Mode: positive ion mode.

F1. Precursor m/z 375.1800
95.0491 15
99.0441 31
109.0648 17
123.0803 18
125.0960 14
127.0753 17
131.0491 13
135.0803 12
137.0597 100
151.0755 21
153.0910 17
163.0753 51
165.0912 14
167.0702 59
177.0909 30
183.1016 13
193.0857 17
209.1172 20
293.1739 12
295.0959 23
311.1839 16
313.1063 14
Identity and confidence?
Likely formula C21H26O6 ([M+H]+, ion C21H27O6+). This scan alone may not settle the call. Estimated probability 0.79. RT 2.2 min.
Structure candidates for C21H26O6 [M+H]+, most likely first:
Hexahydrocurcumin, COc1cc(CCC(=O)CC(O)CCc2ccc(O)c(OC)c2)ccc1O 19%
not listed 81%
Annotated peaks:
95.0491 C6H7O+
99.0441 C5H7O2+
109.0648 C7H9O+
123.0803 C8H11O+
125.0960 C8H13O+
127.0753 C7H11O2+
131.0491 C9H7O+
135.0803 C9H11O+
137.0597 C8H9O2+
151.0755 C9H11O2+
153.0910 C9H13O2+
163.0753 C10H11O2+
165.0912 C10H13O2+
167.0702 C9H11O3+
177.0909 C11H13O2+
183.1016 C10H15O3+
193.0857 C11H13O3+
209.1172 C12H17O3+
293.1739 C17H25O4+ loss of C4H2O2
295.0959 C18H15O4+ loss of C3H12O2
313.1063 C18H17O5+ loss of C3H10O

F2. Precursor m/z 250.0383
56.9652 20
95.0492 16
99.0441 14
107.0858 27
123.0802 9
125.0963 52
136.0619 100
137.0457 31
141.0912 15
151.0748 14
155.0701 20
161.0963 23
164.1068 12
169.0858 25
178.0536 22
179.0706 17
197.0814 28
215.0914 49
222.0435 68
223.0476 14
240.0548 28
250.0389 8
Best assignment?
Losses from the precursor: CO to 222.0435. RT 0.6 min.

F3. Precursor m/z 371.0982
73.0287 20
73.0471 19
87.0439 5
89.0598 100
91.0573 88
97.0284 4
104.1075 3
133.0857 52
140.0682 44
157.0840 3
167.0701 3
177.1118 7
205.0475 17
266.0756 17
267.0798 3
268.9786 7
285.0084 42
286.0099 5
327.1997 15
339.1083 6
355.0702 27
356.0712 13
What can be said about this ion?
Fragments with one fitting formula: 89.0598 C4H9O2+, 73.0287 C3H5O2+. Commonly read as 89.0598 (polyethylene glycol unit), though other structures fit. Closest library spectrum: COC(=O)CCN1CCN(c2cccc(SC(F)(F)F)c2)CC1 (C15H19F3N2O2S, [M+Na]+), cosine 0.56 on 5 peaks; too weak to name it. RT 0.7 min.

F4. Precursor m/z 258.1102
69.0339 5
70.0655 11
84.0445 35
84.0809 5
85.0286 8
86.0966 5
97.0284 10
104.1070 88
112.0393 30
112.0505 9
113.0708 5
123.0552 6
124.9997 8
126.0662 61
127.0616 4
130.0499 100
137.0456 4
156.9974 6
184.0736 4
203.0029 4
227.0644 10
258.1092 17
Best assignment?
Best ion formula, uncertain: C8H21NO6P+. Estimated probability 0.89. RT 0.4 min.
Annotated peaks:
69.0339 C4H5O+
70.0655 C4H8N+
84.0445 C4H6NO+
84.0809 C5H10N+
85.0286 C4H5O2+
86.0966 C5H12N+
97.0284 C5H5O2+
104.1070 C5H14NO+
112.0393 C5H6NO2+
124.9997 C2H6O4P+
130.0499 C5H8NO3+
184.0736 C5H15NO4P+ loss of C3H6O2
258.1092 C8H21NO6P+ precursor

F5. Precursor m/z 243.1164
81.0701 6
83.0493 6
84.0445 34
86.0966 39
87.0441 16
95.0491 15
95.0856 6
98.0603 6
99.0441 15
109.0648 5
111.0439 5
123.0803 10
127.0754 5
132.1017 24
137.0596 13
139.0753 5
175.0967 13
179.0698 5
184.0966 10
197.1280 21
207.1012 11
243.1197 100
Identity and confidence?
Fragments with one fitting formula: 98.0603 C5H8NO+, 95.0856 C7H11+, 87.0441 C4H7O2+, 86.0966 C5H12N+, 84.0445 C4H6NO+, 81.0701 C6H9+. Commonly read as 86.0966 (leucine or isoleucine immonium), 84.0445 (glutamate or glutamine fragment), though other structures fit. Ranked ion formulas (unconfirmed): C11H19N2O2S+, score 0.37. RT 0.7 min.

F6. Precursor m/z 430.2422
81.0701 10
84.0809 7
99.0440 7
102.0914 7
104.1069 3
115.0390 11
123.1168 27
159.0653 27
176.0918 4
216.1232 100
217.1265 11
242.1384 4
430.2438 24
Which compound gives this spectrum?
Likely COC(=O)CCC(=O)OCCN1C(C)(C)CC(OC(=O)CCC(=O)OC)CC1(C)C (C21H35NO8, [M+H]+). Estimated probability 0.77. RT 2.2 min.
Structure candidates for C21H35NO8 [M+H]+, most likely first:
COC(=O)CCC(=O)OCCN1C(C)(C)CC(OC(=O)CCC(=O)OC)CC1(C)C 77%
not listed 23%
Annotated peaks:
81.0701 C6H9+
84.0809 C5H10N+ tetrahydropyridinium (piperidine type)
99.0440 C5H7O2+
102.0914 C5H12NO+
115.0390 C5H7O3+ (*C(=O)CCC(=O)OC)
123.1168 C9H15+
159.0653 C7H11O4+ (*CCOC(=O)CCC(=O)OC)
176.0918 C7H14NO4+
216.1232 C10H18NO4+
430.2438 C21H36NO8+ precursor

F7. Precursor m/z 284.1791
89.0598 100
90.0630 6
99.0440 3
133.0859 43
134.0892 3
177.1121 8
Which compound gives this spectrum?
Likely Hexaethylene glycol, OCCOCCOCCOCCOCCOCCO (C12H26O7, [M+H]+). The selected precursor is its M+1 isotope peak. Estimated probability 0.79. RT 1.5 min.

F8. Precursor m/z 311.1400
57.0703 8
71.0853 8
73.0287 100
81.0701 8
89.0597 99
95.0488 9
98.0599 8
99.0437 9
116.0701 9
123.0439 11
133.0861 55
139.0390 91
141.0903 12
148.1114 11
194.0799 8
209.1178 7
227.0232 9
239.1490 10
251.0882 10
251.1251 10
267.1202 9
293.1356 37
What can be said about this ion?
Fragments with one fitting formula: 148.1114 C10H14N+, 116.0701 C5H10NO2+, 89.0597 C4H9O2+, 81.0701 C6H9+, 73.0287 C3H5O2+, 71.0853 C5H11+, 57.0703 C4H9+. Commonly read as 89.0597 (polyethylene glycol unit), though other structures fit. RT 1.5 min.

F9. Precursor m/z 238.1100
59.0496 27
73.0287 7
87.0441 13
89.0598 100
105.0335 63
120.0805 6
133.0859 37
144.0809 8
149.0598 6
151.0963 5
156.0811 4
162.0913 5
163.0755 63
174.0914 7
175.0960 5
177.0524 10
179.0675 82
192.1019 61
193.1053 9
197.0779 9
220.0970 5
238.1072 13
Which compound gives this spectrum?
Fragments with one fitting formula: 144.0809 C10H10N+, 120.0805 C8H10N+, 89.0598 C4H9O2+, 87.0441 C4H7O2+, 73.0287 C3H5O2+, 59.0496 C3H7O+. Commonly read as 89.0598 (polyethylene glycol unit), though other structures fit. RT 0.6 min.

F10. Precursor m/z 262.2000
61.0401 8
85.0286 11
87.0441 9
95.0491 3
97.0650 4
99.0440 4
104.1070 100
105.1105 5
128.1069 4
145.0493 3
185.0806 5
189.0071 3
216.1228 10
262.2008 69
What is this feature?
Best ion formula, uncertain: C13H28NO4+. Estimated probability 0.53. RT 0.5 min.
Annotated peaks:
85.0286 C4H5O2+
87.0441 C4H7O2+
104.1070 C5H14NO+
128.1069 C7H14NO+
262.2008 C13H28NO4+ precursor

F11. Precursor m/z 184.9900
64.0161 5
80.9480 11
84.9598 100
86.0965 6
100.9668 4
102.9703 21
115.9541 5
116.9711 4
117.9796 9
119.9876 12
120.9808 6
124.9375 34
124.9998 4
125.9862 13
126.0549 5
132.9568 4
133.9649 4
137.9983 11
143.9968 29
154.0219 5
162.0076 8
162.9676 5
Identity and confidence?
Likely inorganic or metal-containing ion. Estimated probability 0.80. RT 0.2 min.

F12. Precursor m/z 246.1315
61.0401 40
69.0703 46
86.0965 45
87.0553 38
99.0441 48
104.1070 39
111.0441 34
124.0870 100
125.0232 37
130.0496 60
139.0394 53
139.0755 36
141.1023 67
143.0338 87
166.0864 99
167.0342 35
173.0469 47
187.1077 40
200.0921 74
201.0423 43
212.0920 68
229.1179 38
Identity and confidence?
Best ion formula, uncertain: C9H21NNaO5+. This ion alone may not settle the call. RT 0.6 min.

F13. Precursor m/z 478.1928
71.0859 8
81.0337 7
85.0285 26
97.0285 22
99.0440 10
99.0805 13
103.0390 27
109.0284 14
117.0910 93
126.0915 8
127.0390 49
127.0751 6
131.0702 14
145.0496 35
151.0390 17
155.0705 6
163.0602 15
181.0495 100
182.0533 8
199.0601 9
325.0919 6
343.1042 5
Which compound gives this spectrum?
Ranked ion formulas (unconfirmed): C20H32NO12+, score 0.52. If C20H32NO12+: main product ions: 343.1042 C15H19O9+, 199.0601 C9H11O5+, 181.0495 C9H9O4+, 163.0602 C6H11O5+, 155.0705 C8H11O3+, 151.0390 C8H7O3+, 145.0496 C6H9O4+, 131.0702 C6H11O3+, 127.0751 C7H11O2+, 127.0390 C6H7O3+, 117.0910 C6H13O2+, 109.0284 C6H5O2+, 103.0390 C4H7O3+, 99.0805 C6H11O+, 99.0440 C5H7O2+, 97.0285 C5H5O2+, 85.0285 C4H5O2+, 81.0337 C5H5O+, 71.0859 C5H11+. RT 2.1 min.

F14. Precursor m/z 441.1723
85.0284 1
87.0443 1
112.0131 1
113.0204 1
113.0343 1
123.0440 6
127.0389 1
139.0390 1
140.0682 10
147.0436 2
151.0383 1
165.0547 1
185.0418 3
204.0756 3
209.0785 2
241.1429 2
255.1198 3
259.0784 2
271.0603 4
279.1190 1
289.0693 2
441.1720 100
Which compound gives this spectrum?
Losses from the precursor: C6H10O5 to 279.1190. Fragments with one fitting formula: 113.0343 C4H5N2O2+, 87.0443 C4H7O2+, 85.0284 C4H5O2+. RT 1.7 min.

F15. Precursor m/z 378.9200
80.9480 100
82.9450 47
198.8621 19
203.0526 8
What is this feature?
Likely inorganic or metal-containing ion. Estimated probability 0.65. RT 0.3 min.

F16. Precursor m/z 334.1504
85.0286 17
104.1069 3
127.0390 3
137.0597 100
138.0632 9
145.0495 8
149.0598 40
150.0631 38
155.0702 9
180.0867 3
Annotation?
[M+NH4]+ of C14H20O8; probably 2-Hydroxy-4-(2-hydroxyethyl)phenyl-beta-D-glucopyranoside, OCCc1ccc(OC2OC(CO)C(O)C(O)C2O)c(O)c1 or a near isomer. Estimated probability 0.79. RT 0.8 min.
Annotated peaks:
85.0286 C4H5O2+
137.0597 C8H9O2+
145.0495 C6H9O4+
149.0598 C9H9O2+
155.0702 C8H11O3+

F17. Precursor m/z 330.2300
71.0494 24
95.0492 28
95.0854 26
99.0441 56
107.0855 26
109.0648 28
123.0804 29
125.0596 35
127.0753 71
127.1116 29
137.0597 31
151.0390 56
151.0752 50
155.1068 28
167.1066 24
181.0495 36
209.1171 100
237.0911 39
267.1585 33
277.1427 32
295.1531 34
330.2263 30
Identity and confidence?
Fragments with one fitting formula: 107.0855 C8H11+, 95.0854 C7H11+, 71.0494 C4H7O+. RT 2.1 min.

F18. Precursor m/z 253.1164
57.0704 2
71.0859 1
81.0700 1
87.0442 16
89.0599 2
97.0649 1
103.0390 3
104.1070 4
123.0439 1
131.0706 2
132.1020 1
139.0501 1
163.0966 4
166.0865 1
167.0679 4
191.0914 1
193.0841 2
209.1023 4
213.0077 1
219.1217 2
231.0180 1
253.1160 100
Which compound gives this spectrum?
Fragments with one fitting formula: 131.0706 C6H11O3+, 104.1070 C5H14NO+, 103.0390 C4H7O3+, 89.0599 C4H9O2+, 87.0442 C4H7O2+, 81.0700 C6H9+, 71.0859 C5H11+, 57.0704 C4H9+. Commonly read as 104.1070 (choline), though other structures fit. RT 0.6 min.

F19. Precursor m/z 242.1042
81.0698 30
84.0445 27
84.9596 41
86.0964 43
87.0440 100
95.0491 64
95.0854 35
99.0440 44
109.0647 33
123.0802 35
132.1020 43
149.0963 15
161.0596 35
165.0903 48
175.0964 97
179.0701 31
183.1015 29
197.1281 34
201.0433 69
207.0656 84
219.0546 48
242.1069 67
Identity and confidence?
Fragments with one fitting formula: 149.0963 C10H13O+, 95.0854 C7H11+, 87.0440 C4H7O2+, 86.0964 C5H12N+, 84.0445 C4H6NO+, 81.0698 C6H9+. Commonly read as 86.0964 (leucine or isoleucine immonium), 84.0445 (glutamate or glutamine fragment), though other structures fit. RT 0.8 min.

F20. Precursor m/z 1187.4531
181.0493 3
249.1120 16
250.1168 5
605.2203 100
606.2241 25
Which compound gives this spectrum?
Composition C56H76NaO26+; not identified further. Some main peaks are unassigned, so the spectrum may be mixed. RT 2.0 min.

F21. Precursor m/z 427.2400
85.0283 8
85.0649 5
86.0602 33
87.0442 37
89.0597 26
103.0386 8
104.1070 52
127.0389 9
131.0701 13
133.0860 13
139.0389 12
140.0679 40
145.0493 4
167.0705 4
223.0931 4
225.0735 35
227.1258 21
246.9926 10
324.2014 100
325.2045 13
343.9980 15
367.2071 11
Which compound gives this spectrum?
Fragments with one fitting formula: 104.1070 C5H14NO+, 103.0386 C4H7O3+, 89.0597 C4H9O2+, 87.0442 C4H7O2+, 86.0602 C4H8NO+, 85.0283 C4H5O2+. Commonly read as 104.1070 (choline), 89.0597 (polyethylene glycol unit), though other structures fit. RT 1.6 min.

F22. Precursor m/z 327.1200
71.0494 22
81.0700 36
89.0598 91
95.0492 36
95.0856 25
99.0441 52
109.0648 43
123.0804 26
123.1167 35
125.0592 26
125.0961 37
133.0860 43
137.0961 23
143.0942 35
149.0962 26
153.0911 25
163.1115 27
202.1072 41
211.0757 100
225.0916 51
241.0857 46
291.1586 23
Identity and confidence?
Fragments with one fitting formula: 123.1167 C9H15+, 95.0856 C7H11+, 89.0598 C4H9O2+, 81.0700 C6H9+, 71.0494 C4H7O+. Commonly read as 89.0598 (polyethylene glycol unit), though other structures fit. RT 2.1 min.

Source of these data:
Organism: Homo sapiens
MS platform: Q Exactive
Study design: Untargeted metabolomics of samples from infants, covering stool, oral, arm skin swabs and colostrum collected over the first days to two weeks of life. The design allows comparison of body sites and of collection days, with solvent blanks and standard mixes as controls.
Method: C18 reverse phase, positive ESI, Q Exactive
Time: day 3
Material: oral cavity swab
Extract: ethanol-water (9:1)
